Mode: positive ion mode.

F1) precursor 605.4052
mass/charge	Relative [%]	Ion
605.410	10	precursor
603.400	8
603.369	6
602.408	6
584.401	3
505.282	3
499.032	4
430.376	5
429.377	11	C29H49O2+
403.328	3
241.205	3
215.141	4	C15H19O+
169.105	4
166.094	10
165.092	100	C10H13O2+
148.002	4
126.023	6
What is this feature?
Best ion formula, uncertain: C35H57O8+. Confidence 0.60. tR 521 s.

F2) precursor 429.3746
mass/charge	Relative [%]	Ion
429.369	9	precursor
427.362	6
205.120	6	C13H17O2+
166.094	12
166.053	3
165.091	100	C10H13O2+
Which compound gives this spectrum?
Ion C29H49O2+, likely [M+H]+ of C29H48O2; structure open. A better scan would help confirm this. Confidence 0.79. tR 519 s.
Candidates for C29H48O2 [M+H]+, with the chance of each: Cc1c(C)c2c(c(C)c1O)CCC(C)(C=CCC(C)CCCC(C)CCCC(C)C)O2: 0.17; Cc1c(C)c2c(c(C)c1O)CCC(C)(CCCC(C)CCCC(C)CCC1CC1C)O2: 0.05; C=C(C)C(CCC(C)CCCC(C)C)CCC1(C)CCc2c(C)c(O)c(C)c(C)c2O1: 0.04; CCCCCCCCCCCCCC=CCC1(C)CCc2c(C)c(O)c(C)c(C)c2O1: 0.03; not listed: 0.71

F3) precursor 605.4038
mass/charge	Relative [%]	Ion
603.455	5
603.413	5
603.391	4
603.299	4
602.423	6
601.400	5
587.447	6
585.295	4
584.395	5
506.276	4
505.276	7	C28H41O8+
504.275	9
488.269	4
429.372	26	C29H49O2+
387.201	4	C19H31O8+
353.316	5
341.124	10	C16H21O8+
314.192	4
213.125	4
205.130	4
203.103	3
177.046	4
166.092	8
165.092	100	C10H13O2+
159.121	6
126.023	7
117.072	6
109.103	5	C8H13+
What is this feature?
Best ion formula, uncertain: C35H57O8+. Confidence 0.64. tR 520 s.

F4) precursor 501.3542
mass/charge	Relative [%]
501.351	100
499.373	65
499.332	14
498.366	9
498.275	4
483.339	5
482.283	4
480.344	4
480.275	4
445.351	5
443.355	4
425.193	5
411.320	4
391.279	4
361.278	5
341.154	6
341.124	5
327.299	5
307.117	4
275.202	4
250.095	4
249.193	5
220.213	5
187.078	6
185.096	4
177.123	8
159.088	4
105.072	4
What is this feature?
Best ion formula, uncertain: C29H50NaO5+. This ion alone may not settle the call. tR 517 s.

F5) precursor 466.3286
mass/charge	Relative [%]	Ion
466.328	100	precursor
463.338	8
456.138	7
452.358	7
447.344	14
446.224	7
428.319	9
413.349	6
373.320	11
338.278	27
337.274	19	C21H37O3+
320.120	7
317.187	8
312.327	8	C20H42NO+
294.314	31	C20H40N+
203.148	7
199.149	7	C15H19+
190.097	6
183.042	41	C5H12O5P+
173.017	7
169.099	8	C6H18O3P+
166.057	7
155.010	8	C3H8O5P+
133.100	7	C10H13+
107.089	12
99.043	7	C5H7O2+
98.989	8
83.085	7	C6H11+
Which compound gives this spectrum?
Tentatively the lipid LPE O-18:1 (C23H48NO6P, [M+H]+). A better scan would help confirm this. Confidence 0.68. tR 513 s.

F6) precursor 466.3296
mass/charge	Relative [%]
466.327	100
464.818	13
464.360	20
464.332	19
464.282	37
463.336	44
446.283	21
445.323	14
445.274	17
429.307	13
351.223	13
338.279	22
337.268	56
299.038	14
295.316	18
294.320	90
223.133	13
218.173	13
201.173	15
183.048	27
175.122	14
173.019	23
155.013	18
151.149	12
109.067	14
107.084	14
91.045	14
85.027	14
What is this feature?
Composition C23H49NO6P+; not identified further. A better scan would help confirm this. tR 516 s.

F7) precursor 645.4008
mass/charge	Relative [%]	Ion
645.397	100	precursor
643.427	9
643.394	5
642.426	8
628.433	7
608.417	5
606.404	5
599.138	6
584.453	5
546.347	6
538.355	5
530.394	6
528.301	5
471.366	6
470.356	10
469.365	56	C29H50NaO3+
469.315	6
369.073	5
367.213	5
336.228	6
329.291	5
295.813	7
233.110	5
213.139	5
199.023	12
177.110	6
171.121	9
86.073	5
Annotation?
Best ion formula, uncertain: C35H58NaO9+. A better scan would help confirm this. Confidence 0.78. tR 520 s.

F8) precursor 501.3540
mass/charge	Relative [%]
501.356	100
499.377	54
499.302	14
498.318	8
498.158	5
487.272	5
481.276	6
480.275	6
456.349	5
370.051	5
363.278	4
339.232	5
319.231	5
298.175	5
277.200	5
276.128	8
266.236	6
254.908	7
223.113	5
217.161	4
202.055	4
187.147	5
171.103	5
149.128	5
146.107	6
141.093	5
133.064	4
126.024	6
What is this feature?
Best ion formula, uncertain: C29H50NaO5+. This ion alone may not settle the call. tR 516 s.

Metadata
Organism: Mus musculus
Acquired on: maXis
Sample: strain: C57Bl/6; genotype: Cd8a knockout; time: 11 months; method: reverse phase C18, ESI positive, maXis Impact HD; extract: ethanol-water (9:1); health: NASH, obesity, HCC,CD8KO, ABX; material: feces; treatment: high-fat diet; antibiotics: ampicillin, vancomycin, neomycin, metronidazole
Title: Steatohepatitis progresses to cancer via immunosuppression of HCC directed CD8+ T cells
